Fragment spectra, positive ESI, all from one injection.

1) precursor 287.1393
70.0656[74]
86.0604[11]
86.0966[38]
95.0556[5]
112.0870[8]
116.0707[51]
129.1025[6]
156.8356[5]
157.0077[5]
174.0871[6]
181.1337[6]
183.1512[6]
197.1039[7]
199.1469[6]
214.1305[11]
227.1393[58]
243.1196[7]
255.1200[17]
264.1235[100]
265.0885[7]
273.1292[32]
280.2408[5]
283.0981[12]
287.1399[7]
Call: Best ion formula, uncertain: C16H19N2O3+. tR 203 s.

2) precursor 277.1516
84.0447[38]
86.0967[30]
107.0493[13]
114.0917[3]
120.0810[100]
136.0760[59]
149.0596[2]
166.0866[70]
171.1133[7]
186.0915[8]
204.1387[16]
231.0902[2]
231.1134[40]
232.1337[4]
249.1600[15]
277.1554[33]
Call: Low-mass fragments fit 171.1133 C8H15N2O2+, 136.0760 C8H10NO+, 120.0810 C8H10N+, 107.0493 C7H7O+, 86.0967 C5H12N+, 84.0447 C4H6NO+. tR 272 s.

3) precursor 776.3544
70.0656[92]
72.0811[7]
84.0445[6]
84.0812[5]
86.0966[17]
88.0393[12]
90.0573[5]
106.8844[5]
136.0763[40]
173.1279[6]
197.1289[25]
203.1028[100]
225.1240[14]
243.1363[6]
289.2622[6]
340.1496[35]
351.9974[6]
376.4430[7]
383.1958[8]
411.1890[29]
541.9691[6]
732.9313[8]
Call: Low-mass fragments fit 136.0763 C8H10NO+, 88.0393 C3H6NO2+, 86.0966 C5H12N+, 84.0812 C5H10N+, 84.0445 C4H6NO+, 72.0811 C4H10N+, 70.0656 C4H8N+. tR 318 s.

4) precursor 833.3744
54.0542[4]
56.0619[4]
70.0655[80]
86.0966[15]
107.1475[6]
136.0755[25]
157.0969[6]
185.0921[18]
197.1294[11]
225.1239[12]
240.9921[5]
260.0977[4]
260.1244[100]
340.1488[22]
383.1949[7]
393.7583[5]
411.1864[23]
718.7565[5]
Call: Low-mass fragments fit 136.0755 C8H10NO+, 86.0966 C5H12N+, 70.0655 C4H8N+. tR 313 s.

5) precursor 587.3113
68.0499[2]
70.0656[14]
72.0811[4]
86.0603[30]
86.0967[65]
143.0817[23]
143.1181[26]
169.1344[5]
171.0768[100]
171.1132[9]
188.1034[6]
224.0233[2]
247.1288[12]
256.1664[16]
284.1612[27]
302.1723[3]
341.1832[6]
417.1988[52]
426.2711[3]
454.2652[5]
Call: Low-mass fragments fit 171.1132 C8H15N2O2+, 171.0768 C7H11N2O3+, 143.1181 C7H15N2O+, 143.0817 C6H11N2O2+, 86.0967 C5H12N+, 86.0603 C4H8NO+, 70.0656 C4H8N+. Candidate ion formulas, none certain: C27H47N4O8S+ (score 0.10, explains 97%). tR 255 s.

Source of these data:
Organism or sample type: Clostridium coccoides
Instrument: Q Exactive
Study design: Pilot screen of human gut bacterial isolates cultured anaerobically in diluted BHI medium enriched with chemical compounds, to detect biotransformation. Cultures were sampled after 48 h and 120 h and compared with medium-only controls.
Setting: anaerobic culture
Time: 120 h
Method: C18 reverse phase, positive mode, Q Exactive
Extract: methanol-water (1:1)
Medium: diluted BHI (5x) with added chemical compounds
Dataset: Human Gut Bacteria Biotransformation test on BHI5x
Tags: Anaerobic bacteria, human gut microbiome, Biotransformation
